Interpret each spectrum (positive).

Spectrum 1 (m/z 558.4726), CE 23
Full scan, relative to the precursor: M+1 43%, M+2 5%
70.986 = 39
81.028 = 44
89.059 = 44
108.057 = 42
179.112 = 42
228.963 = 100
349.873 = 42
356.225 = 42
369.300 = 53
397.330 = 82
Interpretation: Ion formula probably C32H64NO6+. Much of the strong signal is not assigned to this ion. It comes off at 390 s.

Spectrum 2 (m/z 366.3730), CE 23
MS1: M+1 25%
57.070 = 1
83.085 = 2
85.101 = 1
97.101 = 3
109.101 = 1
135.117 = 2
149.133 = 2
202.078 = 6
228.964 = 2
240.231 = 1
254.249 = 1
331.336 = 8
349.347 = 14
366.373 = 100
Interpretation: A weak lead: FA 24:1 amide, C24H47NO, [M+H]+. It comes off at 389 s.
Peaks: 366.373 precursor; 349.347 C24H45O+ (NH3 lost); 331.336 C24H43+ (H2O + NH3 lost); 254.249 C16H32NO+ (C8H16 lost); 240.231 C15H30NO+ (C9H18 lost); 149.133 C11H17+; 135.117 C10H15+; 109.101 C8H13+; 97.101 C7H13+; 85.101 C6H13+; 83.085 C6H11+; 57.070 C4H9+

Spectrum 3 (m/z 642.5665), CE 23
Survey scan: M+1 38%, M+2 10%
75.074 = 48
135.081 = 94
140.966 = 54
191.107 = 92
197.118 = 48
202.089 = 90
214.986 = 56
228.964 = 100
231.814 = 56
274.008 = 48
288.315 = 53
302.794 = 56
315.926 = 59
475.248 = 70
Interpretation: Ion formula probably C38H76NO6+. A better scan would help confirm this. Much of the strong signal is not assigned to this ion. It comes off at 392 s.

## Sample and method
Species: Homo sapiens
Acquired on: Thermo Orbitrap Exploris 240
Preparation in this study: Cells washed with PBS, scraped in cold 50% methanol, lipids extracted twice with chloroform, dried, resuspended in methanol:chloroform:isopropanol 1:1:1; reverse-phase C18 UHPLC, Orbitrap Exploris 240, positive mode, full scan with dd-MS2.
Material: cultured fibroblast cells
Time: 24 hours post infection
Strain: HFF-hTERT fibroblasts
Treatment: HCMV infection (TB40/E-GFP)
Title: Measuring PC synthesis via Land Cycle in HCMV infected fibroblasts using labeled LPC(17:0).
